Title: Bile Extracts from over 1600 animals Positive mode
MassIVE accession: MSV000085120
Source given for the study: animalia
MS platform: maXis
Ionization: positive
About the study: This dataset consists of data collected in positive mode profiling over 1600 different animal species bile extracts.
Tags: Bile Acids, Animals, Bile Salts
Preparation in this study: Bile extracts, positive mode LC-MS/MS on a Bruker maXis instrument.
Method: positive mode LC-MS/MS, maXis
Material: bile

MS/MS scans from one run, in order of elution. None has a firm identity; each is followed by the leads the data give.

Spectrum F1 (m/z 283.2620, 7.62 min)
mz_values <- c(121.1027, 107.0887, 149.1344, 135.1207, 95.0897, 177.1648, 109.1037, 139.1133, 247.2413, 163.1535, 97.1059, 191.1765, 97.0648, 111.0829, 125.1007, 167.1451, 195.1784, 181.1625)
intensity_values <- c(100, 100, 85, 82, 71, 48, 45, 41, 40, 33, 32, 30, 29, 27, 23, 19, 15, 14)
Tentative composition C18H35O2+. This scan alone may not settle the call. Some main peaks are unassigned, so the spectrum may be mixed.

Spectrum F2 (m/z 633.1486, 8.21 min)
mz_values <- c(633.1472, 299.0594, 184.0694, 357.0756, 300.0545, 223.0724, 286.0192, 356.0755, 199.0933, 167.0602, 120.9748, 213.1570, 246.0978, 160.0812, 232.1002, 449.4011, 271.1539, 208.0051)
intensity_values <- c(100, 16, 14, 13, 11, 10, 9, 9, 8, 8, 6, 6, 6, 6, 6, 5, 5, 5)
Likely siloxane background ion. This scan alone may not settle the call.

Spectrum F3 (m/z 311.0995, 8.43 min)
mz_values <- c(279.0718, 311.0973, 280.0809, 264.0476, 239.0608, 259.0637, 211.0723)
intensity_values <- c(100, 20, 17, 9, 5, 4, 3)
[M+H]+ of C15H13F3N2O2; best candidate, uncertain: COC(=O)c1cccnc1Nc1cccc(C(F)(F)F)c1C.
Peak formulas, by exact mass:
  239.0608 C11H9F2N2O2+ (loss of C4H5F)
  279.0718 C14H10F3N2O+ (loss of CH4O)
  280.0809 C14H11F3N2O+•
  311.0973 C15H14F3N2O2+ (precursor)
Possible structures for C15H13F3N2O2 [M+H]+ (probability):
  COC(=O)c1cccnc1Nc1cccc(C(F)(F)F)c1C, p=0.54
  none of these, p=0.46

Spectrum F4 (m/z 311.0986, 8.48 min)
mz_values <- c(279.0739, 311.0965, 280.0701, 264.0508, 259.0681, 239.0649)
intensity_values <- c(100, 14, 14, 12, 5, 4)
[M+H]+ of C15H13F3N2O2; best candidate, uncertain: COC(=O)c1cccnc1Nc1cccc(C(F)(F)F)c1C.
Peak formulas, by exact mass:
  264.0508 C13H7F3N2O+•
  279.0739 C14H10F3N2O+ (loss of CH4O)
  311.0965 C15H14F3N2O2+ (precursor)
Possible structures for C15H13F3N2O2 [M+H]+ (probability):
  COC(=O)c1cccnc1Nc1cccc(C(F)(F)F)c1C, p=0.54
  none of these, p=0.46

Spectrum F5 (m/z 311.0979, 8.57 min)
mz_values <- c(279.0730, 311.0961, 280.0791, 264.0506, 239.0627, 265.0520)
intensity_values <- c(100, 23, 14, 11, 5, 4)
[M+H]+ of C15H13F3N2O2; best candidate, uncertain: COC(=O)c1cccnc1Nc1cccc(C(F)(F)F)c1C.
Peak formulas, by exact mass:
  239.0627 C11H9F2N2O2+ (loss of C4H5F)
  264.0506 C13H7F3N2O+•
  279.0730 C14H10F3N2O+ (loss of CH4O)
  311.0961 C15H14F3N2O2+ (precursor)
Possible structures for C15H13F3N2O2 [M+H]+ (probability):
  COC(=O)c1cccnc1Nc1cccc(C(F)(F)F)c1C, p=0.54
  none of these, p=0.46

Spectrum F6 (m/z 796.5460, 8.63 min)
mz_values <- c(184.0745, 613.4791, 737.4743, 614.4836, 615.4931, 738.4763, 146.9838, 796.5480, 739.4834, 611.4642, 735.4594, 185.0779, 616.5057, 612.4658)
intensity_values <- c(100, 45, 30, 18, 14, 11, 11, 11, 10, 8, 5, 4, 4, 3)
Tentative composition C42H80NNaO9P+.
Peak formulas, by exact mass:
  146.9838 C4H4O4P+
  737.4743 C39H71NaO9P+ (loss of C3H9N)
  739.4834 C39H73NaO9P+ (loss of C3H7N)
  796.5480 C42H80NNaO9P+ (precursor)

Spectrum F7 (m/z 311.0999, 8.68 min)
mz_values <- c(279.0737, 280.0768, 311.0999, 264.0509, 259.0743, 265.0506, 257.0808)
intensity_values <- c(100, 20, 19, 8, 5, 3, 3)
[M+H]+ of C15H13F3N2O2; best candidate, uncertain: COC(=O)c1cccnc1Nc1cccc(C(F)(F)F)c1C.
Peak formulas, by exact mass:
  279.0737 C14H10F3N2O+ (loss of CH4O)
  311.0999 C15H14F3N2O2+ (precursor)
Possible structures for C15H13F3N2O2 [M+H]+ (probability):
  COC(=O)c1cccnc1Nc1cccc(C(F)(F)F)c1C, p=0.53
  none of these, p=0.47

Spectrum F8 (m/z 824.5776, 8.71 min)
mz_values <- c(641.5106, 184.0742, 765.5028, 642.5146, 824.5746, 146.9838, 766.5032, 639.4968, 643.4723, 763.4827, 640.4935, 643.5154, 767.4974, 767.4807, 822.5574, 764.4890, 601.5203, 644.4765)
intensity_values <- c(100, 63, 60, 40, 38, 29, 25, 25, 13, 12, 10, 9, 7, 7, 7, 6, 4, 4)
A weak lead: PC 36:2;O, C44H84NO9P, [M+Na]+.
Peak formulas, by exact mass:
  146.9838 C4H4O4P+
  765.5028 C41H75NaO9P+ (loss of C3H9N)
  824.5746 C44H84NNaO9P+ (precursor)

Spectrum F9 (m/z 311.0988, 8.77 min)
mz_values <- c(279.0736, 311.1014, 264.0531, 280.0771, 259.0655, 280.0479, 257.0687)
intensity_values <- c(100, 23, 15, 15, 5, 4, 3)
[M+H]+ of C15H13F3N2O2; best candidate, uncertain: COC(=O)c1cccnc1Nc1cccc(C(F)(F)F)c1C.
Peak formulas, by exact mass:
  259.0655 C14H9F2N2O+ (loss of CH5FO)
  279.0736 C14H10F3N2O+ (loss of CH4O)
  311.1014 C15H14F3N2O2+ (precursor)
Possible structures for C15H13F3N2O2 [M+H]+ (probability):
  COC(=O)c1cccnc1Nc1cccc(C(F)(F)F)c1C, p=0.54
  none of these, p=0.46

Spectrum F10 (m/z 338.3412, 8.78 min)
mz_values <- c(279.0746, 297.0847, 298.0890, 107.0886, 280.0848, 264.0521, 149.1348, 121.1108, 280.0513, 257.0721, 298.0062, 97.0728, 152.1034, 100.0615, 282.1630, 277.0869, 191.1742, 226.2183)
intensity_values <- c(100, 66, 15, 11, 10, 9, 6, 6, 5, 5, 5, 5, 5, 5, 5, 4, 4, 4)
Tentative composition C22H44NO+. This scan alone may not settle the call. Some main peaks are unassigned, so the spectrum may be mixed.

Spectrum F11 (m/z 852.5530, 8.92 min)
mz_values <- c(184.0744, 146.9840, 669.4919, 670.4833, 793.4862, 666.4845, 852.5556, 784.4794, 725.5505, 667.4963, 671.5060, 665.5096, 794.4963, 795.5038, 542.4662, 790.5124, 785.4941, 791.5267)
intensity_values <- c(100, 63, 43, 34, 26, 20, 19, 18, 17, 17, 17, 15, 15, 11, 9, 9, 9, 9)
A weak lead: PC 42:10;O, C50H80NO9P, [M+H-H2O]+.
Peak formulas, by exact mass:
  146.9840 C4H4O4P+
  542.4662 C32H65NO3P+
  725.5505 C49H73O4+ (loss of CH6NO4P)
  784.4794 C49H69O6P+•
  785.4941 C49H70O6P+ (loss of CH9NO2)
  790.5124 C48H73NO6P+ (loss of C2H6O2)
  852.5556 C50H79NO8P+ (precursor)

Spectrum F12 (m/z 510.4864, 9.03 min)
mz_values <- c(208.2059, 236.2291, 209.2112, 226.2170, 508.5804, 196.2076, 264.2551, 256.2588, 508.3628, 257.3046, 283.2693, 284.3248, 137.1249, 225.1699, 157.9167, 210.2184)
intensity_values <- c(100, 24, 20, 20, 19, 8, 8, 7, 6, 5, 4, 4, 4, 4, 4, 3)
A weak lead: Cer 32:1;O2, C32H63NO3, [M+H]+. This scan alone may not settle the call.
Peak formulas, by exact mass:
  208.2059 C14H26N+
  226.2170 C14H28NO+

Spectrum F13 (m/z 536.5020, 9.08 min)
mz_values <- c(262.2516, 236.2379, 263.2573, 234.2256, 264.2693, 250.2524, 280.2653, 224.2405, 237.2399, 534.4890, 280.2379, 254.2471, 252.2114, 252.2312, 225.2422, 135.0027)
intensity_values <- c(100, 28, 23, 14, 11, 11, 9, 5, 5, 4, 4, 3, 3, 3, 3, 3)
C34H66NO3+; most likely C34H65NO3 as [M+H]+. No structure assigned.
Peak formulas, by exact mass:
  236.2379 C16H30N+
  250.2524 C17H32N+
  262.2516 C18H32N+
  264.2693 C18H34N+

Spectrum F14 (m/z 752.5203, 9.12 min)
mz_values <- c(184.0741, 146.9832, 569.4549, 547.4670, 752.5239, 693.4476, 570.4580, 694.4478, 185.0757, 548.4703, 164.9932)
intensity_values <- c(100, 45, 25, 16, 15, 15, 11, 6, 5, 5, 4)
A weak lead: PC 34:5, C42H74NO8P, [M+H]+.
Peak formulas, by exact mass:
  146.9832 C4H4O4P+
  693.4476 C39H66O8P+ (loss of C3H9N)
  694.4478 C38H65NO8P+ (loss of C4H10)
  752.5239 C42H75NO8P+ (precursor)

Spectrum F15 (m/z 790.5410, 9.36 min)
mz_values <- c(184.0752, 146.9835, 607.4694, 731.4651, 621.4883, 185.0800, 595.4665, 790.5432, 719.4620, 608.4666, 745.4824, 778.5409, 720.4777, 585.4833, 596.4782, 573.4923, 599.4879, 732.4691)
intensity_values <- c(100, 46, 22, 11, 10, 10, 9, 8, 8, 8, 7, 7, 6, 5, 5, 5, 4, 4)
Tentative composition C45H77NO8P+. This scan alone may not settle the call.
Peak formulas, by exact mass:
  146.9835 C4H4O4P+
  585.4833 C38H65O4+
  719.4620 C41H68O8P+ (loss of C4H9N)
  720.4777 C44H67NO5P+ (loss of CH10O3)
  731.4651 C42H68O8P+ (loss of C3H9N)
  745.4824 C43H70O8P+ (loss of C2H7N)
  790.5432 C45H77NO8P+ (precursor)
